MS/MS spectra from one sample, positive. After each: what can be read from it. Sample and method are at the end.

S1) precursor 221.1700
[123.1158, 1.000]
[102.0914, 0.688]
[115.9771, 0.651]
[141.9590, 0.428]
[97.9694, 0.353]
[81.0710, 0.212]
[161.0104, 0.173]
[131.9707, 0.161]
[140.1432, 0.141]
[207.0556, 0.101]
By mass alone: 102.0914 C5H12NO+. No confident formula. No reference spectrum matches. tR 2.0 min.

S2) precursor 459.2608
[263.1367, 1.000] = C14H19N2O3+
[360.1907, 0.670] = C19H26N3O4+
[169.1324, 0.623] = C9H17N2O+
[70.0633, 0.501]
[361.1999, 0.287]
[197.1294, 0.236]
[126.0536, 0.190] = C6H8NO2+
[86.0936, 0.187]
[195.1139, 0.156]
[98.0588, 0.150] = C5H8NO+
Tentative composition C24H35N4O5+. tR 2.8 min.
Possible structures for C24H34N4O5 [M+H]+ (probability): CC(C)C(N)C(=O)N1CCCC1C(=O)N1CCCC1C(=O)NC(Cc1ccccc1)C(=O)O (in silico): 0.11; CC(C)C(NC(=O)C1CCCN1)C(=O)N1CCCC1C(=O)NC(Cc1ccccc1)C(=O)O (in silico): 0.04; none of these: 0.85

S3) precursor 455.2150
[215.1388, 1.000] = C10H19N2O3+
[335.1633, 0.205]
[70.0633, 0.141]
[295.1991, 0.134] = C16H27N2O3+
[169.1331, 0.132] = C9H17N2O+
[84.0453, 0.127]
[129.0662, 0.123] = C5H9N2O2+
[181.0975, 0.097] = C9H13N2O2+
[102.0915, 0.085] = C5H12NO+
[213.0833, 0.076]
Likely formula C20H30N4O8 ([M+H]+, ion C20H31N4O8+). A better scan would help confirm this. tR 2.1 min.
Possible structures for C20H30N4O8 [M+H]+ (probability): CC(C)C(NC(=O)C1CCCN1C(=O)C(CCC(=O)O)NC(=O)C1CCC(=O)N1)C(=O)O (in silico): 0.18; none of these: 0.82

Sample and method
Species: Pseudomonas aeruginosa
MS platform: impact
Study design: Pseudomonas aeruginosa PAO1 was grown statically for 72 h in synthetic cystic fibrosis sputum medium (SCFM1) with or without 0.5% porcine gastric mucin. The study asks how mucin changes secondary metabolite production, including siderophores. Uninoculated medium controls and standard mixes were also run.
Sample metadata: medium: SCFM1; time: 72 h; strain: PAO1
Dataset: Porcine Gastric Mucin Impacts Pseudomonas aeruginosa Chemotype
Repository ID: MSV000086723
